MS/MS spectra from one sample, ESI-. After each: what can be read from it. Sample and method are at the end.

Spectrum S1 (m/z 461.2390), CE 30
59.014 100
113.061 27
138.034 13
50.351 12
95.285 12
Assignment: The ion is C22H37O10-. A better scan would help confirm this. The spectrum may be mixed. Retention 430 s.

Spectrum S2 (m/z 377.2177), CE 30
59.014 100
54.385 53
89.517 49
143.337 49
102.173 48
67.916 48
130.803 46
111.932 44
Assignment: Ion formula probably C18H33O8-. Much of the strong signal is not assigned to this ion. The spectrum may be mixed. Retention 430 s.

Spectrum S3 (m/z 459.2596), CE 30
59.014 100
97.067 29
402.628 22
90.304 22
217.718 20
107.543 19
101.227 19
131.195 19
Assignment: Ion formula probably C23H39O9-. A better scan would help confirm this. The spectrum may be mixed. Retention 430 s.

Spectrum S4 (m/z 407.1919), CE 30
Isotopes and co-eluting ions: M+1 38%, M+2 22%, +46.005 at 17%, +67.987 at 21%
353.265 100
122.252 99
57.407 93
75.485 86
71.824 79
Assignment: The ion is C18H31O10-. A better scan would help confirm this. Much of the strong signal is not assigned to this ion. Retention 430 s.

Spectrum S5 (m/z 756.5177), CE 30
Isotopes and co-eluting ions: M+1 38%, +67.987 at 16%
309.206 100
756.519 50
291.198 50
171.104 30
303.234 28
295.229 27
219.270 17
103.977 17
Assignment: Assigned ions: 309.206 C18H29O4-, 171.104 C9H15O3-. Tentatively the lipid PE 36:3;O (C41H76NO9P, [M-H]-). Retention 430 s.

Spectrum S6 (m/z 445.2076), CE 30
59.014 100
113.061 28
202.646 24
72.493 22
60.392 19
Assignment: Main product ions: 113.061 C6H9O2-, 59.014 C2H3O2-. Ion formula probably C21H33O10-. The spectrum may be mixed. Retention 430 s.

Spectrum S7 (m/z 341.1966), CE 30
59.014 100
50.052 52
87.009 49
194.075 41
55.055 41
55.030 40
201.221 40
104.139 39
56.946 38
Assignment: Assigned ions: 87.009 C3H3O3-, 59.014 C2H3O2-, 55.055 C4H7-. Ion formula probably C18H29O6-. The spectrum may be mixed. Retention 430 s.

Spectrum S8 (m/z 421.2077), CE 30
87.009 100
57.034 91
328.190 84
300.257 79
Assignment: Ion formula probably C19H33O10-. A better scan would help confirm this. The spectrum may be mixed. Retention 431 s.

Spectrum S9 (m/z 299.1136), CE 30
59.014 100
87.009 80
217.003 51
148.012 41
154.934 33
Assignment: Fragment formulas: 87.009 C3H3O3-, 59.014 C2H3O2-. Ion formula probably C14H19O7-. The spectrum may be mixed. Retention 431 s.

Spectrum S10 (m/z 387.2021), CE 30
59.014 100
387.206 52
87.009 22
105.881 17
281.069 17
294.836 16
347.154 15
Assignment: Tentative formulas, best first: C19H31O8- (score 0.52, explains 48%). Assuming C19H31O8-: fragment formulas: 87.009 C3H3O3-, 59.014 C2H3O2-. The spectrum may be mixed. Retention 431 s.

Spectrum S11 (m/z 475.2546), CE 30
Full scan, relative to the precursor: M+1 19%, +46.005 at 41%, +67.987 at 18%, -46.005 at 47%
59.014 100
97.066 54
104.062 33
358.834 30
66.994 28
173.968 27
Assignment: Ion formula probably C23H39O10-. A better scan would help confirm this. Retention 432 s.

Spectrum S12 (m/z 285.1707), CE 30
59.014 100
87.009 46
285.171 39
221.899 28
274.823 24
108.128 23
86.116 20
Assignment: Fragment formulas: 87.009 C3H3O3-, 59.014 C2H3O2-. Ion formula probably C15H25O5-. The spectrum may be mixed. Retention 432 s.

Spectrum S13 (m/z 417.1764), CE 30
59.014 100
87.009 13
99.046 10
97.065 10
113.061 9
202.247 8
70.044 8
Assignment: The ion is C19H29O10-. A better scan would help confirm this. The spectrum may be mixed. Retention 432 s.

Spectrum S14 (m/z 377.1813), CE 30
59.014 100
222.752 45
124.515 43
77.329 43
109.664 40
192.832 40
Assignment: Ion formula probably C17H29O9-. Much of the strong signal is not assigned to this ion. The spectrum may be mixed. Retention 432 s.

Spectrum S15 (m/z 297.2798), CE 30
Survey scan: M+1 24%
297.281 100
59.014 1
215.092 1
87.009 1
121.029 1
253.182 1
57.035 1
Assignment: Assigned ions: 59.014 C2H3O2-, 57.035 C3H5O-. The ion is C19H37O2-. Possibly formed in the source. Retention 432 s.

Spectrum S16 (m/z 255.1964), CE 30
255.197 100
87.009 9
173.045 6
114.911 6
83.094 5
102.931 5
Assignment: Ion formula probably C15H27O3-. The spectrum may be mixed. Retention 432 s.

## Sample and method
Instrument: Thermo Orbitrap ID-X Tribrid
Study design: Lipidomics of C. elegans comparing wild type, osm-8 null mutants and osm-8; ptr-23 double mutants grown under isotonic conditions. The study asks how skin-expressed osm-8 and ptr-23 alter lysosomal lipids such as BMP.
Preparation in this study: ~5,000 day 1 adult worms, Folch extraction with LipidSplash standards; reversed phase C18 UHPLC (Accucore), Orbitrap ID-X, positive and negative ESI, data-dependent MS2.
Run type: pooled QC
Method: negative mode lipidomics, C18
This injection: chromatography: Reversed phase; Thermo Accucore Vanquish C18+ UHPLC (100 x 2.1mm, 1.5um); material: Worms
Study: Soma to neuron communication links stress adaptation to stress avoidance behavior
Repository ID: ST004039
